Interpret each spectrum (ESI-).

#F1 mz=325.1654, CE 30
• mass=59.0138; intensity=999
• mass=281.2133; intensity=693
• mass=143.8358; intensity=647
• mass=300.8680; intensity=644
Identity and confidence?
Best ion formula, uncertain: C17H25O6-. The spectrum may be mixed. tR 1.7 min.

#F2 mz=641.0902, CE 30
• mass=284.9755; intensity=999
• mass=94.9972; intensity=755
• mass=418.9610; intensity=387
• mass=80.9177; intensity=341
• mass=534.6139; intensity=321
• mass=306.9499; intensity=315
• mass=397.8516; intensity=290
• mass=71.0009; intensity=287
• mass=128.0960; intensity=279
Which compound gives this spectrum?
Likely inorganic or metal-containing ion. The spectrum may be mixed. tR 1.6 min.

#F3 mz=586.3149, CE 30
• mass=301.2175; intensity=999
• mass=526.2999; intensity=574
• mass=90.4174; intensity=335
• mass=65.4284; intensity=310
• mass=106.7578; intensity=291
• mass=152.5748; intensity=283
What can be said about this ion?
Tentatively the lipid LPC 20:5 (C28H48NO7P, [M+HCOO]-). tR 1.8 min.

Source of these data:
Organism or sample type: Caenorhabditis elegans
MS platform: Thermo Orbitrap ID-X Tribrid
Time: day 1 adult
Method: negative mode lipidomics, C18
Medium: NGM plates with OP50, 51 mM NaCl
Genotype: wild type
Material: whole worms (day 1 adults)
This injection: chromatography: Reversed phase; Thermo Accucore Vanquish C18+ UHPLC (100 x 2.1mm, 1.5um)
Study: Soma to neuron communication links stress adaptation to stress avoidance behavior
